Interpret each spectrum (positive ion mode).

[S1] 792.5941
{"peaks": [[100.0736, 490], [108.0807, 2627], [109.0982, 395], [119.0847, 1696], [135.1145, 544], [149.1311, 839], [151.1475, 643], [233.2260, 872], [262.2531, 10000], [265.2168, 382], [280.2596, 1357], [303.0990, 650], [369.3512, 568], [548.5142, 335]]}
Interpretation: Fragments with one fitting formula: 151.1475 C11H19+, 149.1311 C11H17+, 119.0847 C9H11+, 108.0807 C7H10N+. No formula scored well. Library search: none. It comes off at 17.5 min.

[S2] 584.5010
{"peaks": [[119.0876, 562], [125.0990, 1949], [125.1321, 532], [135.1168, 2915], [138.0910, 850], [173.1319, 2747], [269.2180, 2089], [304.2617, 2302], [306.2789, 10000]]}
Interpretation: Fragments with one fitting formula: 173.1319 C13H17+, 138.0910 C8H12NO+, 125.1321 C9H17+. No formula scored well. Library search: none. It comes off at 18.2 min.

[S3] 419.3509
{"peaks": [[123.0781, 454], [125.0999, 759], [133.0990, 1060], [139.0384, 3003, "C7H7O3+"], [149.0247, 3184], [153.0542, 10000, "C8H9O3+"]]}
Interpretation: Best ion formula, uncertain: C27H47O3+. It comes off at 17.9 min.

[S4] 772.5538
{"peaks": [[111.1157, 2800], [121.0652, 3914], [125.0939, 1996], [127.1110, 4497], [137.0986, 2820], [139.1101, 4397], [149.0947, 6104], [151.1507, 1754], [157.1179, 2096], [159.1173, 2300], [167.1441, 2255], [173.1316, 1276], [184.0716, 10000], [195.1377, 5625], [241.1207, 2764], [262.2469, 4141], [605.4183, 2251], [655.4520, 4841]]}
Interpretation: Fragments with one fitting formula: 173.1316 C13H17+, 127.1110 C8H15O+, 111.1157 C8H15+. No formula scored well. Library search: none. It comes off at 17.4 min.

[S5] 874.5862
{"peaks": [[107.0858, 1499, "C8H11+"], [123.0789, 941, "C8H11O+"], [125.0963, 10000, "C8H13O+"], [127.1110, 1064, "C8H15O+"], [149.0947, 2617, "C10H13O+"], [151.1101, 735, "C10H15O+"], [167.1045, 629], [205.1245, 561], [247.1648, 690], [263.2386, 1003], [265.1774, 848], [273.1817, 649], [279.1900, 833], [291.1946, 7144, "C18H27O3+"], [293.2094, 1002, "C18H29O3+"], [309.2030, 2465], [317.2111, 641], [349.2339, 812]]}
Interpretation: Best ion formula, uncertain: C46H84NO14+. It comes off at 17.7 min.
Structure candidates for C46H80O14 [M+NH4]+, most likely first: CCCC1(C2OC(C3OC(O)(CO)C(C)CC3C)CC2C)CC(OC2CCC(OC)C(C)O2)C(C2(C)CCC3(CC(OC)C(C)C(C(C)C(OC)C(CC)C(=O)O)O3)O2)O1 0.13 | something else 0.87

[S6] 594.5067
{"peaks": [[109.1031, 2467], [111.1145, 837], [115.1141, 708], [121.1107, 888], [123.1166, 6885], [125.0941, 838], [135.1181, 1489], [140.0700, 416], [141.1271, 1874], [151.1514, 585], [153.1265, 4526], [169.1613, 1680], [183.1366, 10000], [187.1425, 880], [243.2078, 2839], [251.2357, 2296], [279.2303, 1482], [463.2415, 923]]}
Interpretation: Formula candidates: C36H68NO5+ (49% of fragment height). The first would be C36H64O5 as [M+NH4]+. Assuming C36H68NO5+: fragments: 279.2303 C18H31O2+, 251.2357 C17H31O+, 183.1366 C11H19O2+, 153.1265 C10H17O+, 141.1271 C9H17O+, 123.1166 C9H15+. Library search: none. It comes off at 17.7 min.

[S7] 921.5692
{"peaks": [[201.0746, 504, "C9H13O5+"], [209.1311, 645, "C16H17+"], [253.1955, 522], [276.2012, 1423], [362.3750, 1177, "C25H48N+"], [519.2460, 748, "C30H35N2O6+"], [538.2125, 759], [565.2402, 2286, "C33H33N4O5+"], [583.2532, 862, "C33H35N4O6+"], [593.2480, 768], [610.2686, 701], [612.2602, 728], [625.2634, 10000, "C35H37N4O7+"], [642.2685, 2240], [643.2760, 4333], [861.5443, 495], [886.6354, 855], [921.5668, 1041, "C55H77N4O8+ precursor"]]}
Interpretation: Best ion formula, uncertain: C55H77N4O8+. It comes off at 17.7 min.

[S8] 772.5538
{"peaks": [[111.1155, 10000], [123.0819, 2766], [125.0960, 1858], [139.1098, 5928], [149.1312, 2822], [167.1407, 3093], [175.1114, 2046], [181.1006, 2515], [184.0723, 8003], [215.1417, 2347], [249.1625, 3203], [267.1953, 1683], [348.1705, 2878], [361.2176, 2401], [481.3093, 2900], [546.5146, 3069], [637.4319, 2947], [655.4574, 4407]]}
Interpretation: Fragments with one fitting formula: 149.1312 C11H17+, 125.0960 C8H13O+. No formula scored well. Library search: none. It comes off at 17.5 min.

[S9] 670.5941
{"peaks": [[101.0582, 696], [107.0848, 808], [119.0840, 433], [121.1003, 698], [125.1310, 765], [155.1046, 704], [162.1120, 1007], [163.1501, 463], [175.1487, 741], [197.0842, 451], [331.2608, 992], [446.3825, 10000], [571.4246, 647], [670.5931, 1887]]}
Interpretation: Fragments with one fitting formula: 162.1120 C7H16NO3+, 107.0848 C8H11+. Formula candidates: C40H80NO6+ (49% of fragment height). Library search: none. It comes off at 18.0 min.

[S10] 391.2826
{"peaks": [[107.0812, 1223], [121.0277, 1519, "C7H5O2+"], [121.0908, 483], [145.1015, 3091], [149.0228, 10000, "C8H5O3+"]]}
Interpretation: Best ion formula, uncertain: C24H39O4+. Class: Benzene and substituted derivatives. It comes off at 18.1 min.

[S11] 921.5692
{"peaks": [[165.0899, 478, "C10H13O2+"], [205.1202, 669], [243.2067, 986], [249.1462, 732], [493.2141, 707, "C36H29O2+"], [549.2448, 701, "C32H37O8+"], [551.2271, 1564, "C32H31N4O5+"], [555.2521, 737], [565.2437, 4744], [582.2434, 1515, "C33H34N4O6+•"], [583.2767, 644, "C35H39N2O6+"], [624.2590, 644], [625.2634, 10000, "C35H37N4O7+"], [642.2678, 1198], [643.2763, 4099], [903.5128, 539], [903.5676, 530], [921.5629, 2561, "C55H77N4O8+ precursor"]]}
Interpretation: Best ion formula, uncertain: C55H77N4O8+. It comes off at 17.6 min.

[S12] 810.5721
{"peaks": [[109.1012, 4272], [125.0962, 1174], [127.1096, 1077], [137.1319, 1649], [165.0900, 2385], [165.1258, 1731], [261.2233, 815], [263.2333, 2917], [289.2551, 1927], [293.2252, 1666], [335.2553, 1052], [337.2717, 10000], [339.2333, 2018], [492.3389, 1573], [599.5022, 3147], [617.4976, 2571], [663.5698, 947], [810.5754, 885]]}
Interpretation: Fragments with one fitting formula: 137.1319 C10H17+, 109.1012 C8H13+. No formula scored well. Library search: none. It comes off at 18.0 min.

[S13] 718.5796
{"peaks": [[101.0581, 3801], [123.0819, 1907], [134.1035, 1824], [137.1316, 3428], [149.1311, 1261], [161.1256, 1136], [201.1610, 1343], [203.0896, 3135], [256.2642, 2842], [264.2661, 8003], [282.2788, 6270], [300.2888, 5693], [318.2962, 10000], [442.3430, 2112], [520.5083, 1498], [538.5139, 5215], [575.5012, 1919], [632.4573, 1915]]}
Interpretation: Ion formula C40H80NO9+; adduct and structure open. It comes off at 17.8 min.

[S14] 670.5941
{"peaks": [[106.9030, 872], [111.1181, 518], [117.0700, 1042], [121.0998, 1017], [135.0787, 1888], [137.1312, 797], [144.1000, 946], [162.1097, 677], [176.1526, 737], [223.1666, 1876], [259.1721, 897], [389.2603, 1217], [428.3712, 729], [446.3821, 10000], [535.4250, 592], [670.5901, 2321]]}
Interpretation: Fragments with one fitting formula: 137.1312 C10H17+. Formula candidates: C40H80NO6+ (29% of fragment height). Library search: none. It comes off at 18.0 min.

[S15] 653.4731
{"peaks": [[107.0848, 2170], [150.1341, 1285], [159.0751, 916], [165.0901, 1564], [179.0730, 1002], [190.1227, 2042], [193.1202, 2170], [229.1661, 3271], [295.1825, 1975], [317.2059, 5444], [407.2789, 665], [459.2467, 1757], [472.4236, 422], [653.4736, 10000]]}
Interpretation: Fragments with one fitting formula: 159.0751 C6H11N2O3+, 107.0848 C8H11+. No formula scored well. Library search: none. It comes off at 17.4 min.

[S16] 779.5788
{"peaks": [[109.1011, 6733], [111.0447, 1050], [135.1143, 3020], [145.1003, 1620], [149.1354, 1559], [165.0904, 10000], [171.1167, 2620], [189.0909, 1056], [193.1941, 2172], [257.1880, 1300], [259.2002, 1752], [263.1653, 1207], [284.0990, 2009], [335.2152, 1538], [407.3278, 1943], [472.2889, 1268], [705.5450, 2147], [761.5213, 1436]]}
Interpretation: Fragments with one fitting formula: 165.0904 C10H13O2+, 145.1003 C11H13+, 109.1011 C8H13+. No formula scored well. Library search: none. It comes off at 17.4 min.

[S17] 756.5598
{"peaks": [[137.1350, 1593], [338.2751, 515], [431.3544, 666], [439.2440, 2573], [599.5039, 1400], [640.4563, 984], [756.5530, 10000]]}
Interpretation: Best ion formula, uncertain: C40H79NNaO10+. Another ion of the same compound would help confirm this. It comes off at 17.6 min.

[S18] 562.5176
{"peaks": [[105.0691, 895, "C8H9+"], [107.0848, 918, "C8H11+"], [119.0839, 1287], [121.0997, 4468], [133.1032, 602], [134.0952, 685, "C9H12N+"], [135.1122, 1082], [165.1255, 947], [205.1889, 675], [218.1898, 663, "C15H24N+"], [250.2550, 1418], [262.2525, 10000, "C18H32N+"], [280.2597, 2542], [498.5185, 448]]}
Interpretation: A weak lead: Cer 36:3;O2, C36H67NO3, [M+H]+. It comes off at 18.2 min.

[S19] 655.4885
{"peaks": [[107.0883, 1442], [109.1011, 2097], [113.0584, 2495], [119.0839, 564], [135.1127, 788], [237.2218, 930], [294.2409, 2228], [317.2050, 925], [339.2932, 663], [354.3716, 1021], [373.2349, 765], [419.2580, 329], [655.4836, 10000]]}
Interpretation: Fragments with one fitting formula: 135.1127 C5H15N2O2+, 109.1011 C8H13+. No formula scored well. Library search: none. It comes off at 18.1 min.

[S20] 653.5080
{"peaks": [[117.0705, 1533], [119.0858, 1378, "C9H11+"], [125.0947, 5430, "C8H13O+"], [135.1145, 1193], [145.0598, 10000, "C5H9N2O3+"], [149.1015, 412], [200.1296, 2062, "C13H16N2+•"], [205.1038, 2551], [248.2357, 1289, "C17H30N+"], [261.2401, 1212, "C15H33O3+"], [390.2695, 1827], [406.2115, 430], [653.5137, 1456, "C37H69N2O7+ precursor"]]}
Interpretation: Likely formula C37H68N2O7 ([M+H]+, ion C37H69N2O7+). This scan alone may not settle the call. It comes off at 18.2 min.
Structure candidates for C37H68N2O7 [M+H]+, most likely first: CC(C)CCCCCCCC=CCCC(=O)OC(CCCCCCCCCCCC(C)C)CC(=O)NCC(=O)NC(CO)C(=O)O 0.23 | CCCCCC=CCCCCCCCC(=O)OC(CCCCCCCC)CCCCCCCC(=O)NCC(=O)NC(CO)C(=O)O 0.04 | something else 0.73

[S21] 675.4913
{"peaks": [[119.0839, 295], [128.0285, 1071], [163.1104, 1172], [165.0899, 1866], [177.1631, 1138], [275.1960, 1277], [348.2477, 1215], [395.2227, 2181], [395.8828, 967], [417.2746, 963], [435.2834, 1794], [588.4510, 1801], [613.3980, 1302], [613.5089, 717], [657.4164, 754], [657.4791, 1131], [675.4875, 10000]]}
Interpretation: Best ion formula, uncertain: C37H68N2NaO7+. Another ion of the same compound would help confirm this. It comes off at 18.1 min.

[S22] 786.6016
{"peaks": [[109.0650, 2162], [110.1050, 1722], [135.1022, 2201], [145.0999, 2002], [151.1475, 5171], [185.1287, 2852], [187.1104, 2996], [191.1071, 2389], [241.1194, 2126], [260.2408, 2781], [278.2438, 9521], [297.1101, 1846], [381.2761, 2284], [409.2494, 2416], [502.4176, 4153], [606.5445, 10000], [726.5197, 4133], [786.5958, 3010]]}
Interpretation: Fragments with one fitting formula: 151.1475 C11H19+, 145.0999 C11H13+. No formula scored well. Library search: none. It comes off at 17.3 min.

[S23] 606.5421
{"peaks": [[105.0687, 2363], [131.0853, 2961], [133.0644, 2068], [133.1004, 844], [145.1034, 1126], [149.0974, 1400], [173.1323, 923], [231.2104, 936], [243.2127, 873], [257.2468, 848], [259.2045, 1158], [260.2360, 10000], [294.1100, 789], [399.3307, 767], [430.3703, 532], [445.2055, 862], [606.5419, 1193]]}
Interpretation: Fragments with one fitting formula: 131.0853 C10H11+. Formula candidates: C38H72NO4+ (57% of fragment height). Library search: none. It comes off at 17.5 min.

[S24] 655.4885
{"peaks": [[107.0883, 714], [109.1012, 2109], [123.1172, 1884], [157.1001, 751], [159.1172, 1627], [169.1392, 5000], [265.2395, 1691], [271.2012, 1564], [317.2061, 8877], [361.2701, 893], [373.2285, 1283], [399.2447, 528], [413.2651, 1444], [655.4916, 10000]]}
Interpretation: Fragments with one fitting formula: 157.1001 C12H13+, 109.1012 C8H13+. No formula scored well. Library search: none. It comes off at 18.0 min.

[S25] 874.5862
{"peaks": [[109.0614, 636], [109.1012, 872, "C8H13+"], [125.0960, 10000, "C8H13O+"], [149.0975, 692], [157.0914, 1165], [165.0899, 718, "C10H13O2+"], [167.1083, 1250], [175.1097, 1300], [190.0578, 652], [243.1799, 1140], [265.1777, 1785, "C16H25O3+"], [269.1498, 692], [273.1812, 1062], [276.2000, 826], [291.1946, 7300, "C18H27O3+"], [309.2024, 871], [321.2570, 960, "C24H33+"], [349.2357, 1372, "C21H33O4+"]]}
Interpretation: Best ion formula, uncertain: C46H84NO14+. This scan alone may not settle the call. It comes off at 17.7 min.

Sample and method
Organism: Oldenlandia diffusa
Instrument: 6545 Q-TOF LC/MS
Preparation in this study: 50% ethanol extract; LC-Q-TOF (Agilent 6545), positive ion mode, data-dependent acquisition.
Study design: Herbal medicine extract of Oldenlandia diffusa (BHSSC) was prepared with 50% ethanol and profiled by LC-Q-TOF in positive ion mode. Five replicate data-dependent acquisition runs are provided with no comparison groups.
Sample: extract: 50% ethanol; material: herbal medicine (traditional Chinese medicine) extract
Data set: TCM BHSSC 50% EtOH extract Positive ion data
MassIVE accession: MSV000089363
